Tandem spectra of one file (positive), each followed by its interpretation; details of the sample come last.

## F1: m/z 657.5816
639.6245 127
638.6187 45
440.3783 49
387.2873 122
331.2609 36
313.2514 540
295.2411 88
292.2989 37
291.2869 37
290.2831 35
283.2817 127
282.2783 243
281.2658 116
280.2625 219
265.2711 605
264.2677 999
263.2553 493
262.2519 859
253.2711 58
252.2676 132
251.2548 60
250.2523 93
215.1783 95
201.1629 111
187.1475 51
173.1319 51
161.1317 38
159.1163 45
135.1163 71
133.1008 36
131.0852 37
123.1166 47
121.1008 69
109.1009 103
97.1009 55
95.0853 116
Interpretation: Tentative composition C39H78NO6+. The selected precursor is its M+1 isotope peak. (p = 0.68). Retention time: 64.6 min.

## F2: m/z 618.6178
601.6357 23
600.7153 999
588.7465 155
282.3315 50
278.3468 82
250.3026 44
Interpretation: Likely inorganic or metal-containing ion. (p = 0.80). Retention time: 65.0 min.

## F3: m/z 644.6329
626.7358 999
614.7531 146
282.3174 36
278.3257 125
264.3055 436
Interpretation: Likely inorganic or metal-containing ion. (p = 0.80). Retention time: 65.1 min.

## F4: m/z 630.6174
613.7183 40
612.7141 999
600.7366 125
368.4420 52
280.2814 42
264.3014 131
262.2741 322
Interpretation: The ion is C42H80NO2+. This scan alone may not settle the call. Some main peaks are unassigned, so the spectrum may be mixed. Retention time: 65.2 min.

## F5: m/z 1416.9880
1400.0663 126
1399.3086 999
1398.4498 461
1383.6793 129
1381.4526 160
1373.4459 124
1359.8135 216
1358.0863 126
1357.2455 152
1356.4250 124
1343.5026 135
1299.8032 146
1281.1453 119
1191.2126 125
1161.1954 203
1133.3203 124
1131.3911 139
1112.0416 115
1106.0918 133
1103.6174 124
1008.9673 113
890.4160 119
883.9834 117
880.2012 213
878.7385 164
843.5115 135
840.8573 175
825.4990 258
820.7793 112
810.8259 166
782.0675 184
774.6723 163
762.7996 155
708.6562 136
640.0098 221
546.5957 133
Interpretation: Tentative composition C77H144NO17P2+. This scan alone may not settle the call. Some main peaks are unassigned, so the spectrum may be mixed. Retention time: 65.2 min.

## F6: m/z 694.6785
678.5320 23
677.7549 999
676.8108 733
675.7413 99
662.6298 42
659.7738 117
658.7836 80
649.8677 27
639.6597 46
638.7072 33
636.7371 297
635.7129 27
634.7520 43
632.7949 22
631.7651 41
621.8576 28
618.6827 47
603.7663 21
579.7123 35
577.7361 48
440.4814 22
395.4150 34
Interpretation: Likely inorganic or metal-containing ion. (p = 0.65). Retention time: 65.3 min.

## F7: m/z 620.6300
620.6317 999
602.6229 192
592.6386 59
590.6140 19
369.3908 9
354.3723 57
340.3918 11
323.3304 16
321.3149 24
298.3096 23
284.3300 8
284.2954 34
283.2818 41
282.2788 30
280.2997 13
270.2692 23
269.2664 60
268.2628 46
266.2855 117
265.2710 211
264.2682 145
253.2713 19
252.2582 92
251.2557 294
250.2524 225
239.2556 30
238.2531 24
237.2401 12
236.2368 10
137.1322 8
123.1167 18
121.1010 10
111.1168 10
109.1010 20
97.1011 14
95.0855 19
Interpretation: Tentative composition C41H82NO2+. This scan alone may not settle the call. Retention time: 65.3 min.

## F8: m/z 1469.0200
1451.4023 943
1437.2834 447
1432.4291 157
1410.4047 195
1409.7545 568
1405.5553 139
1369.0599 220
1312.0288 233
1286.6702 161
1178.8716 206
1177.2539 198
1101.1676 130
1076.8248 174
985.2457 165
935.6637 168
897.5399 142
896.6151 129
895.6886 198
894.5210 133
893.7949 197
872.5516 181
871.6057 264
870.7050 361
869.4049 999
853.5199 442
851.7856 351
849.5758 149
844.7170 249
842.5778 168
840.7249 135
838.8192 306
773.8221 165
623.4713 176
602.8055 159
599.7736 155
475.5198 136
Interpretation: Tentative composition C81H148NO17P2+. Some main peaks are unassigned, so the spectrum may be mixed. Retention time: 65.6 min.

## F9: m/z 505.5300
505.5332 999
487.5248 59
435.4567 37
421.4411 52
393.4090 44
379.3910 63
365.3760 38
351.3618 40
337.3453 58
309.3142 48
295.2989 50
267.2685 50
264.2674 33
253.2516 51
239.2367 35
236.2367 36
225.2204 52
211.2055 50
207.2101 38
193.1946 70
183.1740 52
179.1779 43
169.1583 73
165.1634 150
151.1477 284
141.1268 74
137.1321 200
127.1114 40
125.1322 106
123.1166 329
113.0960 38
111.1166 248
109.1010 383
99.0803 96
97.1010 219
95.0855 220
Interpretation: Likely formula C35H68O ([M+H]+, ion C35H69O+). (p = 0.88). Retention time: 65.6 min.
Possible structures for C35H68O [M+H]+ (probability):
pentatriacont-26-en-2-one, CCCCCCCCC=CCCCCCCCCCCCCCCCCCCCCCCCC(C)=O: 0.07
pentatriacont-9-en-18-one, CCCCCCCCC=CCCCCCCCC(=O)CCCCCCCCCCCCCCCCC: 0.06
none of these: 0.87

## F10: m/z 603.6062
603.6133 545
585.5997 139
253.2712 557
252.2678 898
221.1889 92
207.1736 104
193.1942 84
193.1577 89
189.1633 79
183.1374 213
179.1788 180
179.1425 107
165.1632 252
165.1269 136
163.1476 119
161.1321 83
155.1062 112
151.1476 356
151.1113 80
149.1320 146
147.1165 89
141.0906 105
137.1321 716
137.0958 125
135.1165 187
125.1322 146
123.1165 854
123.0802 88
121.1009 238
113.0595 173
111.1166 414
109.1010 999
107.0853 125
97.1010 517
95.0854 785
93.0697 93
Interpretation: By mass alone: 165.1632 C12H21+, 151.1476 C11H19+, 137.1321 C10H17+, 123.1165 C9H15+, 111.1166 C8H15+, 109.1010 C8H13+, 97.1010 C7H13+, 95.0854 C7H11+. No formula scored well. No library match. Retention time: 65.7 min.

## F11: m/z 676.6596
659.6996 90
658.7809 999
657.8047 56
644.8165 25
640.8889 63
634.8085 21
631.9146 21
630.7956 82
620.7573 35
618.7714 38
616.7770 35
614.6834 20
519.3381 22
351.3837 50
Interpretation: Likely inorganic or metal-containing ion. (p = 0.65). Retention time: 66.0 min.

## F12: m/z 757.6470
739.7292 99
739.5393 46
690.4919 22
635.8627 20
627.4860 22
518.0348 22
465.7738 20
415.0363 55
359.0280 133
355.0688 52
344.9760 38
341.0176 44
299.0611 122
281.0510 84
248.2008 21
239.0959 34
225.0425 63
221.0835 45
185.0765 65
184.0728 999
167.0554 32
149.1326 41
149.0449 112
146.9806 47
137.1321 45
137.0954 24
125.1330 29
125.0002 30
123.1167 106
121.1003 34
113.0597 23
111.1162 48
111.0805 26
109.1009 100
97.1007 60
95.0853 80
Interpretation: By mass alone: 123.1167 C9H15+, 109.1009 C8H13+, 97.1007 C7H13+, 95.0853 C7H11+. No formula scored well. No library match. Retention time: 66.1 min.

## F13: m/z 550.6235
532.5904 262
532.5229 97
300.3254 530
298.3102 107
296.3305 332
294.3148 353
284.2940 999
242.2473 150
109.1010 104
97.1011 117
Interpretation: By mass alone: 109.1010 C8H13+, 97.1011 C7H13+. No formula scored well. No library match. Retention time: 66.5 min.

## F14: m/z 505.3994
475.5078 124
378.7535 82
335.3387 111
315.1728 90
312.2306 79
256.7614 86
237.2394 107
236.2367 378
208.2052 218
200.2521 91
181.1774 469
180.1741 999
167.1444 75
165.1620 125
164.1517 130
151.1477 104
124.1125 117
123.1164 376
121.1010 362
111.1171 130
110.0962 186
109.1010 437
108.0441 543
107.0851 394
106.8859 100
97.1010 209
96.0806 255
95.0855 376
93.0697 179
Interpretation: Tentative composition C30H53N2O4+. This scan alone may not settle the call. (p = 0.66). Retention time: 66.8 min.

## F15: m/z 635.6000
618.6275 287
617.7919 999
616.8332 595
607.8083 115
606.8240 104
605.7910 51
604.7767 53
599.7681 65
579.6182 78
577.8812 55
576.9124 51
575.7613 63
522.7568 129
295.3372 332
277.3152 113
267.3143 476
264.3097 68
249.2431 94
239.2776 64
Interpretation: Likely inorganic or metal-containing ion. (p = 0.65). Retention time: 67.0 min.

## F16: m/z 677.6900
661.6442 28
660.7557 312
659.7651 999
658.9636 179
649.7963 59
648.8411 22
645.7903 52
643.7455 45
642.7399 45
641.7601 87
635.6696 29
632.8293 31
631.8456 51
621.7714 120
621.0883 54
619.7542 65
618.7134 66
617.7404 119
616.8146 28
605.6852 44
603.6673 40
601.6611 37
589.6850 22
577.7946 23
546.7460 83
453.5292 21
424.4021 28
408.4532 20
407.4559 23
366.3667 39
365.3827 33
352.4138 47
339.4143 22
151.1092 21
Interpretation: Likely inorganic or metal-containing ion. (p = 0.65). Retention time: 67.1 min.

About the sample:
Sample origin: Homo sapiens
Instrument: LTQ Orbitrap Velos
Preparation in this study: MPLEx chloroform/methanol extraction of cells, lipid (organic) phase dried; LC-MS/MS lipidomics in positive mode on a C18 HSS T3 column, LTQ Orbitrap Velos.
Time: 24 h
Material: primary lung fibroblasts
Treatment: icMERS-CoV infection
Method: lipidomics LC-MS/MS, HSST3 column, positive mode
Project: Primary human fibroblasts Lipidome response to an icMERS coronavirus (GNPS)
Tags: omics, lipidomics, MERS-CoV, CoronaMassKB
